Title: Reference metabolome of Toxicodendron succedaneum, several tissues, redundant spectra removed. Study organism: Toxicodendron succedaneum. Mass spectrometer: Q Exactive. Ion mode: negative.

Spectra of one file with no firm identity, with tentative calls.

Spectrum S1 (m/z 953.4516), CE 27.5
71.0139:17% (C3H3O2-)
89.0244:17% (C3H5O3-)
101.0245:14% (C4H5O3-)
116.9286:39%
125.0244:13% (C6H5O3-)
197.1184:23% (C11H17O3-)
209.1182:99% (C12H17O3-)
227.1290:27% (C12H19O4-)
291.1969:21% (C18H27O3-)
309.2071:100% (C18H29O4-)
397.1354:59% (C15H25O12-)
415.1463:21%
607.2621:10% (C27H43O15-)
953.4521:43% (C45H74ClO19- (precursor))
Interpretation: Ion formula probably C45H74ClO19-.

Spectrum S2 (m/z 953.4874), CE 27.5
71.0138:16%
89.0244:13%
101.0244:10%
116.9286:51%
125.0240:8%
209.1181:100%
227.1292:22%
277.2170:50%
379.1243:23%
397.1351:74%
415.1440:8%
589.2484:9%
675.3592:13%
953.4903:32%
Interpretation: By mass alone: 101.0244 C4H5O3-, 89.0244 C3H5O3-, 71.0138 C3H3O2-. No confident formula. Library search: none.

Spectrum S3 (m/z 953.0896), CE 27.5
185.0244:4%
201.0193:5%
203.0354:5% (C11H7O4-)
229.0139:9%
245.0088:6%
247.0248:4%
257.0091:8%
273.0038:5%
275.0196:21% (C13H7O7-)
299.9905:7%
300.9988:100%
302.0022:9%
463.0517:5% (C20H15O13-)
935.0788:15% (C41H27O26-)
Interpretation: [M-H]- of C41H30O27; a weak lead is O=C(O)CC1C(=O)Oc2c(O)c(O)cc3c2C1C(O)C(=O)OC1C2COC(=O)c4cc(O)c(O)c(O)c4-c4c(cc(O)c(O)c4O)C(=O)OC1C(OC3=O)C(OC(=O)c1cc(O)c(O)c(O)c1)O2 or something close to it.

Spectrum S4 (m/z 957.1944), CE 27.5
125.0246:3%
169.0142:3%
209.0821:5% (C11H13O4-)
244.0013:2%
299.9910:74%
300.9987:70%
302.0020:5%
433.0410:100% (C19H13O12-)
434.0443:10%
523.1458:11%
Interpretation: Ion formula probably C43H41O25-.

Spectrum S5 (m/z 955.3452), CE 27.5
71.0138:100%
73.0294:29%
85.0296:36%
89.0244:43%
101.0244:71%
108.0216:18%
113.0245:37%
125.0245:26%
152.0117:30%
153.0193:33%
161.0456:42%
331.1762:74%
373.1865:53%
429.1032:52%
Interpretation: By mass alone: 125.0245 C6H5O3-, 113.0245 C5H5O3-, 101.0244 C4H5O3-, 89.0244 C3H5O3-, 85.0296 C4H5O2-, 73.0294 C3H5O2-, 71.0138 C3H3O2-. No confident formula. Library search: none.

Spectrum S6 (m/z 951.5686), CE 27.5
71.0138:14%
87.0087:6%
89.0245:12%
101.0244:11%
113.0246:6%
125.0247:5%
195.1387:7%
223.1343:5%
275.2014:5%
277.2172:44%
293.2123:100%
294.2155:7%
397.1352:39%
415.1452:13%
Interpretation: By mass alone: 113.0246 C5H5O3-, 101.0244 C4H5O3-, 89.0245 C3H5O3-, 87.0087 C3H3O3-, 71.0138 C3H3O2-. No confident formula. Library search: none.

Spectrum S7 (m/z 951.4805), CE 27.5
71.0138:60% (C3H3O2-)
89.0245:18% (C3H5O3-)
101.0245:16% (C4H5O3-)
125.0245:10% (C6H5O3-)
171.1026:31% (C9H15O3-)
201.1132:11% (C10H17O4-)
207.1026:13% (C12H15O3-)
209.1182:54% (C12H17O3-)
211.1337:16% (C12H19O3-)
225.1133:23% (C12H17O4-)
229.1445:10% (C12H21O4-)
327.2175:100% (C18H31O5-)
397.1349:30% (C15H25O12-)
415.1460:16% (C15H27O13-)
Interpretation: Ion formula probably C45H75O21-.

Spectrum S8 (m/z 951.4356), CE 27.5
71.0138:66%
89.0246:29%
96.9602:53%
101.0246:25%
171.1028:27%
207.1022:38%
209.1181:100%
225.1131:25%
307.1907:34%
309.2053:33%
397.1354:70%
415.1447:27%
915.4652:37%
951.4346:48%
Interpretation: By mass alone: 171.1028 C9H15O3-, 101.0246 C4H5O3-, 89.0246 C3H5O3-, 71.0138 C3H3O2-. No confident formula. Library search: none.

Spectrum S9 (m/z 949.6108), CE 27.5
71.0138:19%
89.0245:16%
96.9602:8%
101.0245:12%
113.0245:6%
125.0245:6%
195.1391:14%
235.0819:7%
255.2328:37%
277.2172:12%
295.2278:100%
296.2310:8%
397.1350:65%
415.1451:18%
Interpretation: By mass alone: 125.0245 C6H5O3-, 113.0245 C5H5O3-, 101.0245 C4H5O3-, 89.0245 C3H5O3-, 71.0138 C3H3O2-. No confident formula. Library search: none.

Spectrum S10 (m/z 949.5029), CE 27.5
71.0138:34% (C3H3O2-)
89.0244:20% (C3H5O3-)
101.0245:16% (C4H5O3-)
113.0244:12% (C5H5O3-)
125.0245:11% (C6H5O3-)
129.0194:9% (C5H5O4-)
171.1028:11% (C9H15O3-)
197.1182:37% (C11H17O3-)
209.1182:100% (C12H17O3-)
227.1286:16% (C12H19O4-)
291.1969:17% (C18H27O3-)
309.2069:82% (C18H29O4-)
397.1346:46% (C15H25O12-)
415.1455:16% (C15H27O13-)
Interpretation: Ion formula probably C46H77O20-.

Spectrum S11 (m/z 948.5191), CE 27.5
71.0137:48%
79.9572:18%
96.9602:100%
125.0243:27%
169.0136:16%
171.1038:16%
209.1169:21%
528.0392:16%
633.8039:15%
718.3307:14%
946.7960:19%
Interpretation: By mass alone: 125.0243 C6H5O3-, 71.0137 C3H3O2-. No confident formula. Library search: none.

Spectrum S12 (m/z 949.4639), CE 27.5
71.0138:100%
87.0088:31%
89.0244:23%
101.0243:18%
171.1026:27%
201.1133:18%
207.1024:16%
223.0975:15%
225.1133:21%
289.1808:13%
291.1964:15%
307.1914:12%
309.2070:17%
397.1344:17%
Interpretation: By mass alone: 171.1026 C9H15O3-, 101.0243 C4H5O3-, 89.0244 C3H5O3-, 87.0088 C3H3O3-, 71.0138 C3H3O2-. No confident formula. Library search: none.

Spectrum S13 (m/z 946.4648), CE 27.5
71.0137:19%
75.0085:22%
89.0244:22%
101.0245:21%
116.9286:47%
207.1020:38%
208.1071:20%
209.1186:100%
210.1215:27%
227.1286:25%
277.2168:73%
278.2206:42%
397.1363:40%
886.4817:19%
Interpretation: By mass alone: 101.0245 C4H5O3-, 89.0244 C3H5O3-, 75.0085 C2H3O3-, 71.0137 C3H3O2-. No confident formula. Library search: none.

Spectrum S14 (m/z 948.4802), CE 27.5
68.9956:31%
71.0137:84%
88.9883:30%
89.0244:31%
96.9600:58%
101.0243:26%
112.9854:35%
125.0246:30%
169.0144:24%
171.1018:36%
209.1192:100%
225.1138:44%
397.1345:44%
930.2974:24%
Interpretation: By mass alone: 125.0246 C6H5O3-, 101.0243 C4H5O3-, 89.0244 C3H5O3-, 71.0137 C3H3O2-. No confident formula. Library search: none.

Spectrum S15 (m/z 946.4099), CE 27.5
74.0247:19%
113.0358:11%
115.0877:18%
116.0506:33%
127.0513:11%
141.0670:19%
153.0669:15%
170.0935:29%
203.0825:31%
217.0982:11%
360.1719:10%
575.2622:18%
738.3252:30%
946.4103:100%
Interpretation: By mass alone: 170.0935 C7H12N3O2-, 153.0669 C7H9N2O2-, 141.0670 C6H9N2O2-, 127.0513 C5H7N2O2-, 116.0506 C8H6N-, 115.0877 C5H11N2O-, 113.0358 C4H5N2O2-, 74.0247 C2H4NO2-. No confident formula. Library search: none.

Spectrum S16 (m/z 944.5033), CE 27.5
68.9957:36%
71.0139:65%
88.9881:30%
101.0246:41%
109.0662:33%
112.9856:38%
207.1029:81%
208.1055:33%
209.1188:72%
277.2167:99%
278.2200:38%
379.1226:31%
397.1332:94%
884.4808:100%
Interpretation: By mass alone: 109.0662 C7H9O-, 101.0246 C4H5O3-, 71.0139 C3H3O2-. No confident formula. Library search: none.

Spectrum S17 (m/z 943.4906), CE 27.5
71.0138:21% (C3H3O2-)
89.0244:20% (C3H5O3-)
97.0295:13% (C5H5O2-)
101.0244:17% (C4H5O3-)
109.0659:37% (C7H9O-)
163.1127:20% (C11H15O-)
207.1025:100% (C12H15O3-)
225.1132:48% (C12H17O4-)
277.2170:53% (C18H29O2-)
397.1348:44% (C15H25O12-)
415.1453:13% (C15H27O13-)
605.2460:11% (C27H41O15-)
883.4693:64% (C45H71O17-)
884.4709:17%
Interpretation: Ion formula probably C47H75O19-.

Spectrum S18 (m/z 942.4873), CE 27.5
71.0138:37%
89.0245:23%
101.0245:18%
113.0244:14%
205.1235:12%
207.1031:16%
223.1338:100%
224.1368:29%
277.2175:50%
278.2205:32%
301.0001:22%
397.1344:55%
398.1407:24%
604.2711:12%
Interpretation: By mass alone: 113.0244 C5H5O3-, 101.0245 C4H5O3-, 89.0245 C3H5O3-, 71.0138 C3H3O2-. No confident formula. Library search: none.

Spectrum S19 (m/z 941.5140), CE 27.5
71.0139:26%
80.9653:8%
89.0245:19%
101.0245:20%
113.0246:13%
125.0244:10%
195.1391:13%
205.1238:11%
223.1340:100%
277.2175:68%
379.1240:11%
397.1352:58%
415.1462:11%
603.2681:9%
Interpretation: By mass alone: 125.0244 C6H5O3-, 113.0246 C5H5O3-, 101.0245 C4H5O3-, 89.0245 C3H5O3-, 71.0139 C3H3O2-. No confident formula. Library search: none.

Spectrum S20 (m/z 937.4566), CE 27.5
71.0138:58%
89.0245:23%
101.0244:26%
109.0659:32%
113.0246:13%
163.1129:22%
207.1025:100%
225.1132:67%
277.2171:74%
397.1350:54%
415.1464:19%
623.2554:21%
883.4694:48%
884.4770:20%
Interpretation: By mass alone: 163.1129 C11H15O-, 113.0246 C5H5O3-, 109.0659 C7H9O-, 101.0244 C4H5O3-, 89.0245 C3H5O3-, 71.0138 C3H3O2-. No confident formula. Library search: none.

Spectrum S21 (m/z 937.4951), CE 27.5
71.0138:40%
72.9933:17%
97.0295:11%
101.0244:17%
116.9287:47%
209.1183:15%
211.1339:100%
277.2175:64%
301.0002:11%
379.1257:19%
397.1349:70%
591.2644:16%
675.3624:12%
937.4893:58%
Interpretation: By mass alone: 101.0244 C4H5O3-, 97.0295 C5H5O2-, 72.9933 C2HO3-, 71.0138 C3H3O2-. No confident formula. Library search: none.

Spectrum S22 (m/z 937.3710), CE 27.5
71.0139:3%
101.0244:2%
107.0139:4%
123.0089:14%
125.0245:18% (C6H5O3-)
139.0037:6%
140.0118:3%
151.0037:11%
168.0065:4%
169.0143:21% (C7H5O5-)
413.1451:48% (C19H25O10-)
414.1482:4%
523.2183:100% (C26H35O11-)
524.2216:15%
Interpretation: Ion formula probably C45H61O21-.

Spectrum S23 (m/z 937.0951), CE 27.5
123.0087:3%
125.0244:11% (C6H5O3-)
169.0143:10% (C7H5O5-)
229.0142:5%
249.0405:4%
257.0092:4%
273.0038:3%
275.0196:9% (C13H7O7-)
300.9988:100%
302.0021:7%
313.0569:3%
465.0675:11% (C20H17O13-)
767.0734:8% (C34H23O21-)
937.0981:8% (C41H29O26- (precursor))
Interpretation: [M-H]- of C41H30O26; a weak lead is Tellimagrandin II, O=C(OC1OC2COC(=O)c3cc(O)c(O)c(O)c3-c3c(cc(O)c(O)c3O)C(=O)OC2C(OC(=O)c2cc(O)c(O)c(O)c2)C1OC(=O)c1cc(O)c(O)c(O)c1)c1cc(O)c(O)c(O)c1 or something close to it. Likely class: Tannins.
Ranked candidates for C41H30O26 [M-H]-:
Tellimagrandin II, O=C(OC1OC2COC(=O)c3cc(O)c(O)c(O)c3-c3c(cc(O)c(O)c3O)C(=O)OC2C(OC(=O)c2cc(O)c(O)c(O)c2)C1OC(=O)c1cc(O)c(O)c(O)c1)c1cc(O)c(O)c(O)c1 0.14
other 0.86

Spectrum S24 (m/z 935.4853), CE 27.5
71.0138:29% (C3H3O2-)
89.0244:22% (C3H5O3-)
96.9601:20%
101.0245:19% (C4H5O3-)
125.0246:17% (C6H5O3-)
197.1181:56% (C11H17O3-)
201.1132:81% (C10H17O4-)
209.1182:99% (C12H17O3-)
211.1343:13% (C12H19O3-)
227.1290:17% (C12H19O4-)
291.1963:22% (C18H27O3-)
309.2071:100% (C18H29O4-)
397.1348:61% (C15H25O12-)
415.1455:26% (C15H27O13-)
Interpretation: Ion formula probably C45H75O20-.

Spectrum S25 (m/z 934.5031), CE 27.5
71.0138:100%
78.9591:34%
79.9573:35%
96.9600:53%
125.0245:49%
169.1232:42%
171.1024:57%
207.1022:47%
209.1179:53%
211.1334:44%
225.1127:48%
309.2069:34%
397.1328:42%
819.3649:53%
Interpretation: By mass alone: 125.0245 C6H5O3-, 71.0138 C3H3O2-. No confident formula. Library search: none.

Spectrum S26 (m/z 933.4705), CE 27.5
71.0138:81% (C3H3O2-)
89.0245:31% (C3H5O3-)
101.0245:26% (C4H5O3-)
113.0245:19% (C5H5O3-)
171.1028:58% (C9H15O3-)
197.1182:21% (C11H17O3-)
201.1132:42% (C10H17O4-)
207.1028:25% (C12H15O3-)
209.1182:51% (C12H17O3-)
225.1133:63% (C12H17O4-)
291.1968:42% (C18H27O3-)
309.2072:100% (C18H29O4-)
397.1350:59% (C15H25O12-)
415.1458:25% (C15H27O13-)
Interpretation: Ion formula probably C45H73O20-.

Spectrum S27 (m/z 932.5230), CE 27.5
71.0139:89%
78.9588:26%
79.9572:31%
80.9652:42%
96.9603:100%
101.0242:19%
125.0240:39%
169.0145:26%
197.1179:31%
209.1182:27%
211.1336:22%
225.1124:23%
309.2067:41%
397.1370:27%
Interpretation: By mass alone: 101.0242 C4H5O3-, 71.0139 C3H3O2-. No confident formula. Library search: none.

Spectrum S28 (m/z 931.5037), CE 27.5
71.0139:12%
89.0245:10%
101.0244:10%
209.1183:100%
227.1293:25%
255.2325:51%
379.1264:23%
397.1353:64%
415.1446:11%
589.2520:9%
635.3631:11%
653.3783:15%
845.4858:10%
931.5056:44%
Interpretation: By mass alone: 101.0244 C4H5O3-, 89.0245 C3H5O3-, 71.0139 C3H3O2-. No confident formula. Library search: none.

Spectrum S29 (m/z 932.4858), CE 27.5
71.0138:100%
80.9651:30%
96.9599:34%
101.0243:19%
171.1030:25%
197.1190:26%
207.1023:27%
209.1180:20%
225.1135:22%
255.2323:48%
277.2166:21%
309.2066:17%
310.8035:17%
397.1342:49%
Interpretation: By mass alone: 171.1030 C9H15O3-, 101.0243 C4H5O3-, 71.0138 C3H3O2-. No confident formula. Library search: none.
